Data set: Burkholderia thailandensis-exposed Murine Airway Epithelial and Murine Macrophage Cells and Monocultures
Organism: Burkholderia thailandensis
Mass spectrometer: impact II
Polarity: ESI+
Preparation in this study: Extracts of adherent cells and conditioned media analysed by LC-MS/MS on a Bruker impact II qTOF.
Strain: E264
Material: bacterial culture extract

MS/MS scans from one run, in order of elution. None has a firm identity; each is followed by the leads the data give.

Spectrum(id="S1", precursor=301.2234, rt_seconds=330, MZ=[70.0644, 72.0803, 86.0962, 97.0749, 112.0865, 116.0705, 130.0650, 158.0924, 175.1193, 242.1757, 301.2234], y=[20, 3, 2, 2, 10, 25, 12, 17, 11, 6, 100], ann=["C4H8N+", "C4H10N+", "C5H12N+", "", "C5H10N3+", "C5H10NO2+", "C9H8N+", "C6H12N3O2+", "C6H15N4O2+", "C13H24NO3+ (CH5N3 lost)", "C14H29N4O3+ (precursor)"])
Interpretation: Tentatively 5-(diaminomethylideneamino)-2-(octanoylamino)pentanoic acid, CCCCCCCC(=O)NC(CCCNC(=N)N)C(=O)O or a related isomer (C14H28N4O3, [M+H]+). This structure is predicted, not taken from a compound database. Class: Carboxylic acids and derivatives. (p = 0.60).
Structure candidates for C14H28N4O3 [M+H]+, most likely first: 5-(diaminomethylideneamino)-2-(octanoylamino)pentanoic acid, CCCCCCCC(=O)NC(CCCNC(=N)N)C(=O)O (in silico), p=0.60; other, p=0.40

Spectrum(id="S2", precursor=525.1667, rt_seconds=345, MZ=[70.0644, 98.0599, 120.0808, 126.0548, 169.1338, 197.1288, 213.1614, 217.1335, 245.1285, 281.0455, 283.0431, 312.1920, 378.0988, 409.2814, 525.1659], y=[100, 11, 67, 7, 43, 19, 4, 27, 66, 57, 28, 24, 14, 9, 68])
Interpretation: By mass alone: 169.1338 C9H17N2O+, 126.0548 C6H8NO2+, 120.0808 C8H10N+, 98.0599 C5H8NO+.

Spectrum(id="S3", precursor=524.3444, rt_seconds=353, MZ=[70.0645, 86.0961, 116.0706, 120.0809, 169.1339, 197.1290, 211.1443, 213.1601, 245.1290, 281.0458, 283.0445, 312.1922, 378.0984, 409.2812, 524.3441], y=[86, 15, 30, 39, 100, 42, 5, 8, 30, 30, 5, 51, 11, 17, 34], ann=["C4H8N+", "C5H12N+", "C5H10NO2+", "C8H10N+", "C9H17N2O+", "C10H17N2O2+", "C11H19N2O2+", "C11H21N2O2+", "C14H17N2O2+", "", "", "C15H26N3O4+", "", "C21H37N4O4+", "C26H46N5O6+ (precursor)"])
Interpretation: Tentatively CC(C)CC(NC(=O)C(N)C(C)C)C(=O)N1CCCC1C(=O)NC(C(=O)N1CCCC1C(=O)O)C(C)C or a related isomer (C26H45N5O6, [M+H]+). Class: Polypeptides. (p = 0.57).
Structure candidates for C26H45N5O6 [M+H]+, most likely first: CC(C)CC(NC(=O)C(N)C(C)C)C(=O)N1CCCC1C(=O)NC(C(=O)N1CCCC1C(=O)O)C(C)C, p=0.57; CCC(C)C(NC(=O)C(N)C(C)C)C(=O)N1CCCC1C(=O)NC(C(=O)N1CCCC1C(=O)O)C(C)C (in silico), p=0.03; other, p=0.40

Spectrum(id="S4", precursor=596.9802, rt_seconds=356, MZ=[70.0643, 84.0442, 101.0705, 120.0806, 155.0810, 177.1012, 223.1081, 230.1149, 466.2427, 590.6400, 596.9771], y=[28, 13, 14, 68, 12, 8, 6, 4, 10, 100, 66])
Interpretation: By mass alone: 120.0806 C8H10N+, 101.0705 C4H9N2O+, 84.0442 C4H6NO+.

Spectrum(id="S5", precursor=376.2231, rt_seconds=359, MZ=[70.0644, 86.0963, 116.0705, 120.0808, 233.1653, 261.1605, 376.2230], y=[12, 28, 76, 100, 30, 28, 4], ann=["C4H8N+", "C5H12N+", "C5H10NO2+", "C8H10N+", "C14H21N2O+", "C15H21N2O2+", "C20H30N3O4+ (precursor)"])
Interpretation: Tentatively Leu-Phe-Pro, CC(C)CC(N)C(=O)NC(Cc1ccccc1)C(=O)N1CCCC1C(=O)O or a related isomer (C20H29N3O4, [M+H]+). Class: Carboxylic acids and derivatives. (p = 0.52).
Structure candidates for C20H29N3O4 [M+H]+, most likely first: Leu-Phe-Pro, CC(C)CC(N)C(=O)NC(Cc1ccccc1)C(=O)N1CCCC1C(=O)O, p=0.25; Ile-Phe-Pro, CCC(C)C(N)C(=O)NC(Cc1ccccc1)C(=O)N1CCCC1C(=O)O, p=0.09; Phe-Leu-Pro, CC(C)CC(NC(=O)C(N)Cc1ccccc1)C(=O)N1CCCC1C(=O)O, p=0.04; Phe-Ile-Pro, CCC(C)C(NC(=O)C(N)Cc1ccccc1)C(=O)N1CCCC1C(=O)O, p=0.04; other, p=0.58

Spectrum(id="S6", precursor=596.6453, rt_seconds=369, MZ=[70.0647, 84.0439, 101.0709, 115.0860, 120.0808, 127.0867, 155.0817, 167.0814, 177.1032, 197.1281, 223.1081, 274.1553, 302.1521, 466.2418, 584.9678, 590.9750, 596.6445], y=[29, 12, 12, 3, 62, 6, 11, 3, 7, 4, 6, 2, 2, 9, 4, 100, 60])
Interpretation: By mass alone: 155.0817 C7H11N2O2+, 127.0867 C6H11N2O+, 120.0808 C8H10N+, 101.0709 C4H9N2O+, 84.0439 C4H6NO+, 70.0647 C4H8N+.

Spectrum(id="S7", precursor=736.4026, rt_seconds=370, MZ=[70.0645, 132.0807, 183.1496, 201.1387, 229.1337, 252.1691, 257.1288, 349.2238, 411.2034, 593.3467, 736.4007], y=[4, 28, 14, 82, 52, 2, 80, 11, 21, 3, 100], ann=["C4H8N+", "C9H10N+", "C10H19N2O+", "C13H17N2+", "C14H17N2O+", "", "C15H17N2O2+", "C18H29N4O3+", "C22H27N4O4+", "", "C38H54N7O8+ (precursor)"])
Interpretation: Tentative composition C38H54N7O8+. (p = 0.58)

Spectrum(id="S8", precursor=1203.5195, rt_seconds=378, MZ=[116.0704, 217.1336, 245.1286, 263.1398, 312.1376, 340.1328, 360.1919, 459.2062, 487.2008, 602.2635], y=[18, 35, 34, 3, 2, 50, 76, 33, 31, 100], ann=["C5H10NO2+", "C13H17N2O+", "", "", "", "", "", "", "", ""])
Interpretation: Ion formula C58H79N10O14S2+; adduct and structure open. Class: Polypeptides. (p = 0.95)

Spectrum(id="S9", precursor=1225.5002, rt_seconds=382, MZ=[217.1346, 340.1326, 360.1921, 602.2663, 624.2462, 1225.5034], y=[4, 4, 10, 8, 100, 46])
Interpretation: Tentative composition C58H78N10NaO14S2+. This ion alone may not settle the call. Some main peaks are unassigned, so the spectrum may be mixed.

Spectrum(id="S10", precursor=429.2501, rt_seconds=390, MZ=[70.0647, 86.0958, 116.0703, 130.0646, 144.0807, 158.0837, 171.0913, 181.0940, 184.1114, 199.0860, 210.1275, 227.1542, 270.1635, 298.1757, 312.1698, 316.1651, 429.2485], y=[3, 22, 7, 11, 24, 61, 46, 4, 4, 7, 7, 62, 3, 70, 14, 25, 100], ann=["C4H8N+", "C5H12N+", "C5H10NO2+", "C9H8N+", "C10H10N+", "C10H10N2+•", "C11H11N2+", "C4H13N4O4+", "C13H14N+", "C12H11N2O+", "C15H16N+", "C15H19N2+", "", "C14H24N3O4+", "C18H22N3O2+", "C17H22N3O3+", "C23H33N4O4+ (precursor)"])
Interpretation: C23H33N4O4+; most likely C23H32N4O4 as [M+H]+. No structure assigned. (p = 0.83)

Spectrum(id="S11", precursor=526.3024, rt_seconds=391, MZ=[70.0645, 86.0959, 106.0652, 130.0648, 141.1022, 144.0809, 153.1024, 155.0807, 158.0838, 168.0806, 169.1333, 171.0916, 181.0972, 184.1011, 199.0868, 210.1279, 215.1391, 227.1544, 239.1543, 255.1456, 268.1450, 284.1758, 296.1403, 312.1704, 395.2287, 413.2183, 526.3014], y=[26, 11, 2, 7, 3, 20, 3, 2, 31, 4, 3, 78, 28, 5, 8, 4, 43, 68, 6, 6, 14, 10, 4, 24, 20, 8, 100], ann=["C4H8N+", "C5H12N+", "", "C9H8N+", "", "C10H10N+", "", "", "C10H10N2+•", "C12H10N+", "", "C11H11N2+", "C9H13N2O2+", "", "C12H11N2O+", "C15H16N+", "C10H19N2O3+", "C15H19N2+", "C16H19N2+", "C11H19N4O3+", "C16H18N3O+", "C17H22N3O+", "", "C18H22N3O2+", "C19H31N4O5+", "C22H29N4O4+", "C28H40N5O5+ (precursor)"])
Interpretation: Tentative composition C28H40N5O5+. (p = 0.66).
Structure candidates for C28H39N5O5 [M+H]+, most likely first: CC(C)CC1NC(C(=O)NCC(=O)N2CCCC2C(=O)NC(C(=O)O)C(C)C)Cc2c[nH]c3cccc1c23 (in silico), p=0.11; other, p=0.89

Spectrum(id="S12", precursor=487.2913, rt_seconds=400, MZ=[70.0643, 86.0958, 98.0958, 105.0694, 120.0804, 129.0693, 132.0805, 155.0809, 188.1432, 189.1467, 215.1389, 217.1699, 229.1336, 245.1644, 257.1278, 273.1597, 374.2073, 469.2800, 487.2901], y=[38, 2, 5, 18, 6, 3, 76, 4, 97, 12, 96, 5, 47, 44, 5, 28, 16, 2, 100], ann=["C4H8N+", "", "C6H12N+", "C8H9+", "C8H10N+", "", "C9H10N+", "C7H11N2O2+", "C13H18N+", "", "C10H19N2O3+", "C14H21N2+", "C14H17N2O+", "C15H21N2O+", "C15H17N2O2+", "C16H21N2O2+", "C20H28N3O4+", "", "C26H39N4O5+ (precursor)"])
Interpretation: C26H39N4O5+; most likely C26H38N4O5 as [M+H]+. No structure assigned. (p = 0.77)

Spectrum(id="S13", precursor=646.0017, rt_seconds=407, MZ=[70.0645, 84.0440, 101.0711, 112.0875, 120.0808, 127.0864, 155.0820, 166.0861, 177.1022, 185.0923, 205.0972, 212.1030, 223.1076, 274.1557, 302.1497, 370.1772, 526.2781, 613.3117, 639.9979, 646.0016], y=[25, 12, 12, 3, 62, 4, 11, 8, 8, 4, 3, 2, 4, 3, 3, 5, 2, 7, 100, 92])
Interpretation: By mass alone: 120.0808 C8H10N+, 101.0711 C4H9N2O+, 84.0440 C4H6NO+.

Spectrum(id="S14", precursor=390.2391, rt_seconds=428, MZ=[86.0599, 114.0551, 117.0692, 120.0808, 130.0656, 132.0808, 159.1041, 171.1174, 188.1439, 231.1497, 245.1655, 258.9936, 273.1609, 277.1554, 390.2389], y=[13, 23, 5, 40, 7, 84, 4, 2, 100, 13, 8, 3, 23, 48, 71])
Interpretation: Formula candidates: C21H32N3O4+, score 0.86. Top candidate: [M+H]+ of C21H31N3O4. If C21H32N3O4+: fragment formulas: 277.1554 C15H21N2O3+, 245.1655 C15H21N2O+, 231.1497 C14H19N2O+, 188.1439 C13H18N+, 132.0808 C9H10N+, 130.0656 C9H8N+, 120.0808 C8H10N+, 117.0692 C9H9+, 114.0551 C5H8NO2+, 86.0599 C4H8NO+.

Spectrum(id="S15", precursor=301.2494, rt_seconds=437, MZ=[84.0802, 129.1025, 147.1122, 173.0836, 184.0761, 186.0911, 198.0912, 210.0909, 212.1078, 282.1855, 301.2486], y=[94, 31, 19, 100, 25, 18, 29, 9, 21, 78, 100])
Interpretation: Tentative composition C16H33N2O3+.
